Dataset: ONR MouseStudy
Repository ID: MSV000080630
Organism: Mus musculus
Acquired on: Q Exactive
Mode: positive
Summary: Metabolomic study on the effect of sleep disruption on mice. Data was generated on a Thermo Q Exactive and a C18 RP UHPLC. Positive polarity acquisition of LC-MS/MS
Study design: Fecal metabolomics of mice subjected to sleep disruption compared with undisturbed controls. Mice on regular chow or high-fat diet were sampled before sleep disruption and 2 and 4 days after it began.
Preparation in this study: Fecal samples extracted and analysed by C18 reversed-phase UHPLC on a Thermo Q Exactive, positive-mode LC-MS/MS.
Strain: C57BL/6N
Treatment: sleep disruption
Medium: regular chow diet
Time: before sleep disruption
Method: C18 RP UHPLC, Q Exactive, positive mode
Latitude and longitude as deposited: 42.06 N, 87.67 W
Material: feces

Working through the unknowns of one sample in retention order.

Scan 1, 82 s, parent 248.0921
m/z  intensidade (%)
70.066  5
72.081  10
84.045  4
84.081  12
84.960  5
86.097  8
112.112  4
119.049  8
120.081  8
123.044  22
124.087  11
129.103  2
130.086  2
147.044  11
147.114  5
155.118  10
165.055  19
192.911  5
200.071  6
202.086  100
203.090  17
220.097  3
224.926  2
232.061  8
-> Ion C13H14NO4+, likely [M+H]+ of C13H13NO4; structure open.
Assigned peaks: 70.066: C4H8N+; 84.045: C4H6NO+; 84.081: C5H10N+; 119.049: C8H7O+; 120.081: C8H10N+; 123.044: C7H7O2+; 147.044: C9H7O2+; 165.055: C9H9O3+; 200.071: C12H10NO2+; 202.086: C12H12NO2+; 232.061: C12H10NO4+
Ranked candidates for C13H13NO4 [M+H]+: 0.40 2-(but-2-ynoylamino)-3-(4-hydroxyphenyl)propanoic acid, CC#CC(=O)NC(Cc1ccc(O)cc1)C(=O)O; 0.60 other

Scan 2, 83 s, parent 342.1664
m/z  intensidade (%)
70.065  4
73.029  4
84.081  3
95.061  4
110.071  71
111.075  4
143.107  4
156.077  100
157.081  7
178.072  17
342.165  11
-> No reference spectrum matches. Formula candidates: C15H24N3O6+ (80% of fragment height).

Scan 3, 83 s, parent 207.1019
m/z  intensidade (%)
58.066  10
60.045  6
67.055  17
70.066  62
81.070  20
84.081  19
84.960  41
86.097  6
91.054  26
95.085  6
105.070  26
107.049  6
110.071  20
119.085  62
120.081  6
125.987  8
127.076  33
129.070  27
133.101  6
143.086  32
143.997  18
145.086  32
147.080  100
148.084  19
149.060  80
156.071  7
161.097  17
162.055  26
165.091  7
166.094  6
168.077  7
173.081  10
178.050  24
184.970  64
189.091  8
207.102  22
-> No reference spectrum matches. Formula: undetermined. Mass differences fit CH2O2 to 161.097, C2H4O2 to 147.080, CH2O2 + H2O to 143.086. Low-mass fragments fit 143.086 C11H11+, 129.070 C10H9+, 127.076 C7H11O2+, 119.085 C9H11+, 105.070 C8H9+, 95.085 C7H11+, 91.054 C7H7+, 86.097 C5H12N+, 84.081 C5H10N+, 81.070 C6H9+, 70.066 C4H8N+, 67.055 C5H7+, 60.045 C2H6NO+, 58.066 C3H8N+. Often a marker: 91.054 (benzyl or tropylium), 84.081 (lysine or pipecolate immonium), 70.066 (proline immonium); isomers are possible.

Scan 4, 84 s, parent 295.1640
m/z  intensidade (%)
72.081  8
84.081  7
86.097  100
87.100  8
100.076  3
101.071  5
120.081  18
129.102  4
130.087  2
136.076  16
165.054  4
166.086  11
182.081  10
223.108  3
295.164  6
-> Tentatively H-Leu-Tyr-OH, CC(C)CC(N)C(=O)NC(Cc1ccc(O)cc1)C(=O)O or a related isomer (C15H22N2O4, [M+H]+). Likely class: Carboxylic acids and derivatives.
Assigned peaks: 72.081: C4H10N+; 84.081: C5H10N+; 86.097: C5H12N+; 101.071: C4H9N2O+; 120.081: C8H10N+; 136.076: C8H10NO+; 166.086: C9H12NO2+; 182.081: C9H12NO3+; 295.164: C15H23N2O4+ (precursor)
Ranked candidates for C15H22N2O4 [M+H]+: 0.61 H-Leu-Tyr-OH, CC(C)CC(N)C(=O)NC(Cc1ccc(O)cc1)C(=O)O; 0.11 Ile-Tyr, CCC(C)C(N)C(=O)NC(Cc1ccc(O)cc1)C(=O)O; 0.28 other

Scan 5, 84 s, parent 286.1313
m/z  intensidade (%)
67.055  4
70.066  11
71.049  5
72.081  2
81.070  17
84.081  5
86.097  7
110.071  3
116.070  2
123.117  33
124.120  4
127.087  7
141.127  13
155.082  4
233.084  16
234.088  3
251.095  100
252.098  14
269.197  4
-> Best ion formula, uncertain: C10H24NO6S+.
Assigned peaks: 71.049: C4H7O+; 81.070: C6H9+; 123.117: C9H15+; 141.127: C9H17O+; 233.084: C10H17O4S+; 251.095: C10H19O5S+

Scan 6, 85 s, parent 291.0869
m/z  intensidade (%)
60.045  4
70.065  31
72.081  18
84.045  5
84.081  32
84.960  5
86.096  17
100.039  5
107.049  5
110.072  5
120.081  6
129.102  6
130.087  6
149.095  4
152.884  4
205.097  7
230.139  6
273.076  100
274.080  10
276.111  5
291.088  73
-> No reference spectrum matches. Formula candidates: C13H17ClN2NaO2+ (81% of fragment height). Mass differences fit H2O to 273.076. Low-mass fragments fit 130.087 C6H12NO2+, 120.081 C8H10N+, 86.096 C5H12N+, 84.081 C5H10N+, 72.081 C4H10N+, 70.065 C4H8N+. Often a marker: 86.096 (leucine or isoleucine immonium), 84.081 (lysine or pipecolate immonium), 70.065 (proline immonium); isomers are possible.

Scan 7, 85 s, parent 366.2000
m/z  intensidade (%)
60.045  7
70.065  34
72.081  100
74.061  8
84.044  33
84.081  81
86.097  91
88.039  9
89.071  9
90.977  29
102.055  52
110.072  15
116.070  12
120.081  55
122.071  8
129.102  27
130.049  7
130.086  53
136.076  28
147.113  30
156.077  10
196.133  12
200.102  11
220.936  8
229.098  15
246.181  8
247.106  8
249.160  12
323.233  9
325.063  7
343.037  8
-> Best ion formula, uncertain: C18H28N3O5+.
Assigned peaks: 60.045: C2H6NO+; 70.065: C4H8N+; 72.081: C4H10N+; 74.061: C3H8NO+; 84.044: C4H6NO+; 84.081: C5H10N+; 86.097: C5H12N+; 88.039: C3H6NO2+; 89.071: C3H9N2O+; 102.055: C4H8NO2+; 110.072: C5H8N3+; 116.070: C5H10NO2+; 120.081: C8H10N+; 122.071: C6H8N3+; 129.102: C6H13N2O+; 130.049: C5H8NO3+; 130.086: C6H12NO2+; 136.076: C8H10NO+; 147.113: C6H15N2O2+; 156.077: C6H10N3O2+; 196.133: C11H18NO2+; 200.102: C8H14N3O3+; 246.181: C11H24N3O3+; 249.160: C14H21N2O2+

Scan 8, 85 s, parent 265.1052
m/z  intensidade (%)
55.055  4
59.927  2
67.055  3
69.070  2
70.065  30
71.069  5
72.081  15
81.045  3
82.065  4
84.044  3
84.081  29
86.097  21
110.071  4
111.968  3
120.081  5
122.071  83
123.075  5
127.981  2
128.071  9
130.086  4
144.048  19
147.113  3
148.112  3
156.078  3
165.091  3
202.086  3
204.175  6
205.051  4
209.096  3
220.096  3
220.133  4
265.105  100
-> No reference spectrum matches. Formula: undetermined. Low-mass fragments fit 120.081 C8H10N+, 86.097 C5H12N+, 84.081 C5H10N+, 72.081 C4H10N+, 70.065 C4H8N+. Often a marker: 86.097 (leucine or isoleucine immonium), 84.081 (lysine or pipecolate immonium), 70.065 (proline immonium); isomers are possible.

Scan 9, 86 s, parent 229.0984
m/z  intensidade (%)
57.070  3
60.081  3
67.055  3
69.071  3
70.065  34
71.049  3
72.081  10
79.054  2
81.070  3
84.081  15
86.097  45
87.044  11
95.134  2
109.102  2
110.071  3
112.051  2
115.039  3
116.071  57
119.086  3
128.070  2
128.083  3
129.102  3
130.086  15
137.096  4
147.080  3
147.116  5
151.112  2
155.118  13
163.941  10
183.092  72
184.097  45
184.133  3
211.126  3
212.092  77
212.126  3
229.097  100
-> Best ion formula, uncertain: C13H13N2O2+. The call may need more than this one scan.

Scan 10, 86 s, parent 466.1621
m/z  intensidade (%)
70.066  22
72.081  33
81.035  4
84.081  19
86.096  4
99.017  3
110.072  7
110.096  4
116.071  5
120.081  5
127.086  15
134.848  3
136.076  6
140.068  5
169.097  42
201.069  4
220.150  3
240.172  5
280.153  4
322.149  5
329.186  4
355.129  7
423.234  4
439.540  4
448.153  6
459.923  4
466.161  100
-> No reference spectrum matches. Formula candidates: C21H25FN3O8+ (89% of fragment height). Mass differences fit H2O to 448.153. Low-mass fragments fit 136.076 C8H10NO+, 120.081 C8H10N+, 116.071 C5H10NO2+, 110.096 C7H12N+, 86.096 C5H12N+, 84.081 C5H10N+, 72.081 C4H10N+, 70.066 C4H8N+. Often a marker: 84.081 (lysine or pipecolate immonium), 70.066 (proline immonium); isomers are possible.

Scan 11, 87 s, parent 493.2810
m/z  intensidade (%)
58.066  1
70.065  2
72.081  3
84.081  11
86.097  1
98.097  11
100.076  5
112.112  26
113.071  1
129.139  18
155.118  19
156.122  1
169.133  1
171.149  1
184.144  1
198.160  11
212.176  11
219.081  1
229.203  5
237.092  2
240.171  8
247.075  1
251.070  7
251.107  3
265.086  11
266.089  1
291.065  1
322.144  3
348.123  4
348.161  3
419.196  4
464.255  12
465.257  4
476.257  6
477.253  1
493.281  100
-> Tentatively O=C1C2c3cc(ccc3OC2c2ccc(O)cc2)C2CC(O)=NCCCN1CCCCNCCCN2 or a related isomer (C28H36N4O4, [M+H]+). Likely class: 2-arylbenzofuran flavonoids.
Assigned peaks: 58.066: C3H8N+; 70.065: C4H8N+; 72.081: C4H10N+; 84.081: C5H10N+; 98.097: C6H12N+; 100.076: C5H10NO+; 112.112: C7H14N+; 113.071: C5H9N2O+; 129.139: C7H17N2+; 155.118: C8H15N2O+; 169.133: C9H17N2O+; 171.149: C9H19N2O+; 198.160: C10H20N3O+; 212.176: C11H22N3O+; 229.203: C11H25N4O+; 237.092: C16H13O2+; 240.171: C12H22N3O2+; 247.075: C17H11O2+; 251.070: C16H11O3+; 251.107: C17H15O2+; 265.086: C17H13O3+; 291.065: C18H11O4+; 322.144: C20H20NO3+; 348.123: C21H18NO4+; 348.161: C22H22NO3+; 419.196: C25H27N2O4+; 464.255: C27H34N3O4+; 476.257: C28H34N3O4+; 493.281: C28H37N4O4+ (precursor)
Ranked candidates for C28H36N4O4 [M+H]+: 0.42 O=C1C2c3cc(ccc3OC2c2ccc(O)cc2)C2CC(O)=NCCCN1CCCCNCCCN2; 0.13 O=C1CC2NCCCNCCCCN(CCCN1)C(=O)C1c3c(cccc32)OC1c1ccc(O)cc1; 0.06 O=C1CC2NCCCNCCCCN(CCCN1)C(=O)C=Cc1ccc(O)c(c1)Oc1ccc2cc1; 0.39 other

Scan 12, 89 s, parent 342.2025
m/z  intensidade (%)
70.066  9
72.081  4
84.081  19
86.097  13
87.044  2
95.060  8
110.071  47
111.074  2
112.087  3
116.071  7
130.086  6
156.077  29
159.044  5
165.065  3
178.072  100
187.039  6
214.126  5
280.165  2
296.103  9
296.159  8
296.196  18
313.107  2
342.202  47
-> Best ion formula, uncertain: C16H28N3O5+.
Assigned peaks: 70.066: C4H8N+; 72.081: C4H10N+; 84.081: C5H10N+; 86.097: C5H12N+; 95.060: C5H7N2+; 110.071: C5H8N3+; 116.071: C5H10NO2+; 130.086: C6H12NO2+; 156.077: C6H10N3O2+; 159.044: C10H7O2+; 187.039: C11H7O3+; 296.159: C14H22N3O4+; 296.196: C15H26N3O3+; 342.202: C16H28N3O5+ (precursor)

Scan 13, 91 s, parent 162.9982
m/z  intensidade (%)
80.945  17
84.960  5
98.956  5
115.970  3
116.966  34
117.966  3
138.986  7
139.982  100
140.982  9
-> Reads as inorganic or metal-containing ion.

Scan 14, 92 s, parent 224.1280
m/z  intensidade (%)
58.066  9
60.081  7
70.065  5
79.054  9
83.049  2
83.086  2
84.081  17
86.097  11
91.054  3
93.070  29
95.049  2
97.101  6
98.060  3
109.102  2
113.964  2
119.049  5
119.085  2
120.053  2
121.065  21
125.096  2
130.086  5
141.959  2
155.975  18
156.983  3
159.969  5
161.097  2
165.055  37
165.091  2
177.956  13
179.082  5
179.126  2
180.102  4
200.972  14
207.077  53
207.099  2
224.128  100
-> Best ion formula, uncertain: C12H18NO3+.
Assigned peaks: 58.066: C3H8N+; 60.081: C3H10N+; 70.065: C4H8N+; 79.054: C6H7+; 83.049: C5H7O+; 83.086: C6H11+; 84.081: C5H10N+; 86.097: C5H12N+; 91.054: C7H7+; 93.070: C7H9+; 95.049: C6H7O+; 97.101: C7H13+; 98.060: C5H8NO+; 119.049: C8H7O+; 119.085: C9H11+; 121.065: C8H9O+; 130.086: C6H12NO2+; 161.097: C11H13O+; 165.055: C9H9O3+; 165.091: C10H13O2+; 180.102: C10H14NO2+; 224.128: C12H18NO3+ (precursor)

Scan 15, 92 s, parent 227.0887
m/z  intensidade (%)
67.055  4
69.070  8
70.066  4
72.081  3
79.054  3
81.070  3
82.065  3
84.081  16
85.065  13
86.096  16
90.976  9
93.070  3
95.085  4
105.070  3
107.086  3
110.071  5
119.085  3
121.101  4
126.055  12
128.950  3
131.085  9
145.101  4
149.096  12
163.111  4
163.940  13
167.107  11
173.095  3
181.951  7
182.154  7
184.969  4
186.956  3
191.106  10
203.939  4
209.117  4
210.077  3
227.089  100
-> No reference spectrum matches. Formula: undetermined. Low-mass fragments fit 110.071 C5H8N3+, 95.085 C7H11+, 84.081 C5H10N+, 82.065 C5H8N+, 81.070 C6H9+, 72.081 C4H10N+, 70.066 C4H8N+, 69.070 C5H9+, 67.055 C5H7+. Often a marker: 110.071 (histidine immonium), 84.081 (lysine or pipecolate immonium), 70.066 (proline immonium); isomers are possible.

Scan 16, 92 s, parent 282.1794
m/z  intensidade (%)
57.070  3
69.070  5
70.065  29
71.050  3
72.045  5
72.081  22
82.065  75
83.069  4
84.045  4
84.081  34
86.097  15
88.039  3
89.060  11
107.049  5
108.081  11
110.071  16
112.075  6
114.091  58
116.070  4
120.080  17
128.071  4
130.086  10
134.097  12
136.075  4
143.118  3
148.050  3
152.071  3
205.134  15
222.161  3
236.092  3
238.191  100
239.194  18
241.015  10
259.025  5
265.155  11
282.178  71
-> Best ion formula, uncertain: C12H25N3NaO3+. This ion alone may not settle the call.
Assigned peaks: 69.070: C5H9+; 70.065: C4H8N+; 72.045: C3H6NO+; 72.081: C4H10N+; 82.065: C5H8N+; 84.045: C4H6NO+; 84.081: C5H10N+; 86.097: C5H12N+; 107.049: C7H7O+; 108.081: C7H10N+; 110.071: C5H8N3+; 112.075: C6H10NO+; 114.091: C6H12NO+; 120.080: C8H10N+; 130.086: C6H12NO2+; 134.097: C9H12N+; 205.134: C12H17N2O+; 282.178: C12H25N3NaO3+ (precursor)
